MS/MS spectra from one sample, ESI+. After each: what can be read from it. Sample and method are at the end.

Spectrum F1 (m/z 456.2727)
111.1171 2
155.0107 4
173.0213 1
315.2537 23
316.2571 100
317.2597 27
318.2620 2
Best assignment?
Best ion formula, uncertain: C20H43NO8P+. RT = 372 s

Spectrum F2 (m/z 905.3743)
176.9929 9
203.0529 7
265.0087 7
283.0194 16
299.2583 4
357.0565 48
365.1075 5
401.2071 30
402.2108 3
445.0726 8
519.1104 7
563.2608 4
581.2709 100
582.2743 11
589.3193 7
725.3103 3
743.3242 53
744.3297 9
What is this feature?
Neutral losses: C6H10O5 to 743.3242, C12H20O10 to 581.2709. No confident formula. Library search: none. RT = 385 s

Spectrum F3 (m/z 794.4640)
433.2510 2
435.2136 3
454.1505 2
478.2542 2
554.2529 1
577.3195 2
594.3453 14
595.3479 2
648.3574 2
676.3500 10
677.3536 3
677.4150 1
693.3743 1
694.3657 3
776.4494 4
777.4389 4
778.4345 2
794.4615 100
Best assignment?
Neutral losses: NH3 to 777.4389. No confident formula. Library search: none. RT = 378 s

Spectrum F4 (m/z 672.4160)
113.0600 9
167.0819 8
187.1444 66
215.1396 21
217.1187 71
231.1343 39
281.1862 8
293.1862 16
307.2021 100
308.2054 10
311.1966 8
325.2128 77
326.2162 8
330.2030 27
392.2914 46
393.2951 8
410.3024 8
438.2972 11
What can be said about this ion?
Small ions: 167.0819 C8H11N2O2+, 113.0600 C6H9O2+. No confident formula. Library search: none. RT = 361 s

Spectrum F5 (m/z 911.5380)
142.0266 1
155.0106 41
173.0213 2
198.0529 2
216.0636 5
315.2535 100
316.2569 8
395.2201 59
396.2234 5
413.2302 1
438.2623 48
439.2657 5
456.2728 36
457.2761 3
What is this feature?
Best ion formula, uncertain: C40H85N2O16P2+. Class: Glycerophospholipids. Confidence 0.84. RT = 377 s.
Peaks: 155.0106: C3H8O5P+; 216.0636: C5H15NO6P+; 315.2535: C18H35O4+; 438.2623: C20H41NO7P+; 456.2728: C20H43NO8P+

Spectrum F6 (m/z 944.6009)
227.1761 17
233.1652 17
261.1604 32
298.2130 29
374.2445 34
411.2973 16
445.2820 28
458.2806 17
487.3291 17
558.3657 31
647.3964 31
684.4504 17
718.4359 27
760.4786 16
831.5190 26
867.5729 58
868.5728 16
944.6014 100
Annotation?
No confident formula. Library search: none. RT = 361 s

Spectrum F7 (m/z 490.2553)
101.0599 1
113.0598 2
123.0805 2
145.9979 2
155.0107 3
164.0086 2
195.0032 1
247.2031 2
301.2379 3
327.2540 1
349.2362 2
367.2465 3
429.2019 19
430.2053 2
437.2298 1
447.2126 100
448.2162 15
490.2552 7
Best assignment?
Likely the lipid PE 16:0 (C21H42NO8P, [M+Na]+). Confidence 0.77. RT = 373 s.
Peaks: 429.2019: C19H35NaO7P+; 447.2126: C19H37NaO8P+; 490.2552: C21H42NNaO8P+ precursor

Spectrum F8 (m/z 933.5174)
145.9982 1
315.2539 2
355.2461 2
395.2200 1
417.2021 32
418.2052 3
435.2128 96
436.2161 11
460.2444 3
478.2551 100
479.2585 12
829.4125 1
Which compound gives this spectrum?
Tentatively the lipid LPE 15:0;O (C20H42NO8P, [2M+Na]+). This ion alone may not settle the call. Confidence 0.70. RT = 379 s

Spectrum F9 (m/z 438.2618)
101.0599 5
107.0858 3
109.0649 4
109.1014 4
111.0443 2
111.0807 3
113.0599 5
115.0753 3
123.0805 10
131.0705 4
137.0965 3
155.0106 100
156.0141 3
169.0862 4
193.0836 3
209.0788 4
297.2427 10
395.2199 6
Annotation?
Tentatively the lipid LPE 15:0;O (C20H42NO8P, [M+H-H2O]+). This ion alone may not settle the call. Confidence 0.56. RT = 376 s.
Peaks: 101.0599: C5H9O2+; 109.0649: C7H9O+; 113.0599: C6H9O2+; 123.0805: C8H11O+; 131.0705: C6H11O3+; 155.0106: C3H8O5P+; 169.0862: C9H13O3+; 297.2427: C18H33O3+; 395.2199: C18H36O7P+

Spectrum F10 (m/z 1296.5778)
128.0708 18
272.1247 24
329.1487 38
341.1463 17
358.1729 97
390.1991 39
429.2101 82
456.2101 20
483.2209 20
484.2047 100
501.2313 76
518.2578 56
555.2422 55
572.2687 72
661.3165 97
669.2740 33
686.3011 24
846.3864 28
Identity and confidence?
Small ions: 128.0708 C6H10NO2+. No confident formula. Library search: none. RT = 362 s

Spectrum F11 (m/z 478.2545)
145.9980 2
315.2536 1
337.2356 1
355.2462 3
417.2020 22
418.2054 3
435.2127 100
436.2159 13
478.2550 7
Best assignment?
Tentatively the lipid LPE 15:0;O (C20H42NO8P, [M+Na]+). Confidence 0.85. RT = 381 s.
Peaks: 417.2020: C18H35NaO7P+; 435.2127: C18H37NaO8P+; 478.2550: C20H42NNaO8P+ precursor

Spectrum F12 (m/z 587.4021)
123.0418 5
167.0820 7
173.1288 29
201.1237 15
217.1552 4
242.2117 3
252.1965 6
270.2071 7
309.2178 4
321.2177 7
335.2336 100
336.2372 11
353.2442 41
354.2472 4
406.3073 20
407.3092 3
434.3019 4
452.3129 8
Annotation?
Ion C29H55N4O8+, likely [M+H]+ of C29H54N4O8; structure open. Confidence 0.79. RT = 385 s.
Peaks: 167.0820: C8H11N2O2+; 173.1288: C8H17N2O2+; 201.1237: C9H17N2O3+; 252.1965: C15H26NO2+; 270.2071: C15H28NO3+; 309.2178: C17H29N2O3+; 321.2177: C18H29N2O3+; 335.2336: C19H31N2O3+; 353.2442: C19H33N2O4+; 406.3073: C23H40N3O3+; 452.3129: C24H42N3O5+

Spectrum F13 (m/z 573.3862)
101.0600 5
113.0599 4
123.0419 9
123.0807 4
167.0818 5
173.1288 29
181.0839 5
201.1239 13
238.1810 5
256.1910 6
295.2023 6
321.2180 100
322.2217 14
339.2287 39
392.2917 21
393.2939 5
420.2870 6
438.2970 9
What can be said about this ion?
Ion C28H53N4O8+, likely [M+H]+ of C28H52N4O8; structure open. Confidence 0.78. RT = 362 s.
Peaks: 101.0600: C5H9O2+; 113.0599: C6H9O2+; 123.0807: C8H11O+; 167.0818: C8H11N2O2+; 173.1288: C8H17N2O2+; 201.1239: C9H17N2O3+; 238.1810: C14H24NO2+; 256.1910: C14H26NO3+; 295.2023: C16H27N2O3+; 321.2180: C18H29N2O3+; 339.2287: C18H31N2O4+; 392.2917: C22H38N3O3+; 438.2970: C23H40N3O5+

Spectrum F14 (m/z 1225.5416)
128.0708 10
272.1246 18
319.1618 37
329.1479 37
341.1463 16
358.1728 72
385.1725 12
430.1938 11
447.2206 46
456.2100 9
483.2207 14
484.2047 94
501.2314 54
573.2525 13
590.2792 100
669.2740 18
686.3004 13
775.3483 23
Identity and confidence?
Small ions: 128.0708 C6H10NO2+. No confident formula. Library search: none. RT = 363 s

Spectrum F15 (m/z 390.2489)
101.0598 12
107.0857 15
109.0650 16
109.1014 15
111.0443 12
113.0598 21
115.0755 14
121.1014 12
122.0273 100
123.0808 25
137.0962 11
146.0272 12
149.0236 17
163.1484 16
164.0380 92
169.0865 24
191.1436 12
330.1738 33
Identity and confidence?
Small ions: 163.1484 C12H19+, 137.0962 C9H13O+, 123.0808 C8H11O+, 121.1014 C9H13+, 115.0755 C6H11O2+, 113.0598 C6H9O2+, 111.0443 C6H7O2+, 109.1014 C8H13+, 109.0650 C7H9O+, 107.0857 C8H11+, 101.0598 C5H9O2+. No confident formula. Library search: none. RT = 373 s

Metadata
Source: Streptomyces sp.
MS platform: Q Exactive
Study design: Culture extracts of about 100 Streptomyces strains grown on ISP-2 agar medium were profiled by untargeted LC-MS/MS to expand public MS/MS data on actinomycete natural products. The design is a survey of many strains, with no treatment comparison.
Run details: material: culture extract; method: C18 reversed phase, positive mode DDA, Q Exactive; medium: ISP-2 agar; time: 14 days; extract: methanol
Data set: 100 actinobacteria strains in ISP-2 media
